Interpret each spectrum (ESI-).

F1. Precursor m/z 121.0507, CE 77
41.003 = 4 C2HO- (loss of C2H8O3)
41.999 = 6
43.019 = 5 C2H3O- (loss of C2H6O3)
55.019 = 10 C3H3O- (loss of CH6O3)
59.014 = 18 C2H3O2- (loss of C2H6O2)
61.988 = 100
62.985 = 4
71.014 = 72 C3H3O2- (loss of CH6O2)
75.064 = 11
87.009 = 8 C3H3O3- (loss of CH6O)
89.024 = 49 C3H5O3- (loss of CH4O)
93.035 = 8
101.024 = 19
103.040 = 6 C4H7O3- (loss of H2O)
119.035 = 4
121.051 = 49 C4H9O4- (precursor)
-> Composition C4H9O4-; not identified further. Likely class: Organooxygen compounds. The spectrum may be mixed. It comes off at 3.2 min.

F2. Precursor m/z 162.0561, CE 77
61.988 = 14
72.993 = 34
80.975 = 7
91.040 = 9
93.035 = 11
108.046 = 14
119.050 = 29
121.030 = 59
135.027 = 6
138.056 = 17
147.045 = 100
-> Fragments with one fitting formula: 108.046 C6H6NO-, 93.035 C6H5O-. No confident formula. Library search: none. The spectrum may be mixed. It comes off at 2.4 min.

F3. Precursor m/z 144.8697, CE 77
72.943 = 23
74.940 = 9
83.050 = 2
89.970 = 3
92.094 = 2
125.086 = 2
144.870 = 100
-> Likely inorganic or metal-containing ion. The spectrum may be mixed. It comes off at 3.4 min.

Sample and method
Species: Mus musculus
Mass spectrometer: Thermo orbitrap exploris 240
Material: differentiated brown adipocytes
Treatment: 13C-labelled BCAA (Leu, Ile, Val) tracer
Genotype: MBC knockout
Time: 6 h
Sample: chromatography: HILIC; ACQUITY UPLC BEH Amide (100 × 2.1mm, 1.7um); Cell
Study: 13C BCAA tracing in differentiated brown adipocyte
